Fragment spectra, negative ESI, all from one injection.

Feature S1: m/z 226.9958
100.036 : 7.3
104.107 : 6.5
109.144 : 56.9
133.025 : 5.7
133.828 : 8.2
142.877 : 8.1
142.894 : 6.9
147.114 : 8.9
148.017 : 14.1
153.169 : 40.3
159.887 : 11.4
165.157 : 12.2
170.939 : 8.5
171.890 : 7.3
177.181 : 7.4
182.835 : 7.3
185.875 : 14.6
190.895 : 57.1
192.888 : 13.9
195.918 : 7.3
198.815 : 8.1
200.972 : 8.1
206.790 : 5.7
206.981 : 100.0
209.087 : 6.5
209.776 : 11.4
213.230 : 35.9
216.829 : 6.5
Unassigned. Eluted at 21.6 min. Energy setting: 20.

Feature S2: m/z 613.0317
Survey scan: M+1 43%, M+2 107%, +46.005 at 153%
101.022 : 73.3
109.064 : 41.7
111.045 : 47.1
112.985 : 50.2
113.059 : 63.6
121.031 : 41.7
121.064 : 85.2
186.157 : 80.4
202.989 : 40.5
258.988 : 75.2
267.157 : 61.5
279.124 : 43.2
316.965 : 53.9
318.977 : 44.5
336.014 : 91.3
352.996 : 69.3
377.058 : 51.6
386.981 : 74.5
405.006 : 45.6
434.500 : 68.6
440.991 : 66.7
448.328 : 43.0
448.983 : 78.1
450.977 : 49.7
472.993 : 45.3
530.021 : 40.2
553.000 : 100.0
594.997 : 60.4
Neutral losses: C6H10O5 to 450.977. Eluted at 21.8 min. Energy setting: 20.

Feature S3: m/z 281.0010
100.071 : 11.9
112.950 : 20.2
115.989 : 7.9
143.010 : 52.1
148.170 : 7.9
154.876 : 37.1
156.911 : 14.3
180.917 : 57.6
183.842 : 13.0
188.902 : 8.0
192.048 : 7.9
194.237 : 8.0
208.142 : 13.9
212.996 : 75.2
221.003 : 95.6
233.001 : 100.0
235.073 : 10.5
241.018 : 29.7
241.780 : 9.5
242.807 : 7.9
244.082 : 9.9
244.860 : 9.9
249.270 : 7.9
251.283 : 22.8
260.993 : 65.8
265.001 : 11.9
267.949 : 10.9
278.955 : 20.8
Neutral losses: HF to 260.993. Eluted at 22.0 min. Energy setting: 20.

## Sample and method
Mass spectrometer: Agilent 6560 Ion Mobility
Method: negative mode, DDA, reversed phase lipidomics
Run type: pooled QC
This injection: chromatography: Reversed phase; Thermo Hypersil GOLD aQ (100 x 2.1mm,1.9um); material: Kidney
Dataset: Hypertonic stress promotes intracellular lipid accumulation via glutamine anaplerosis
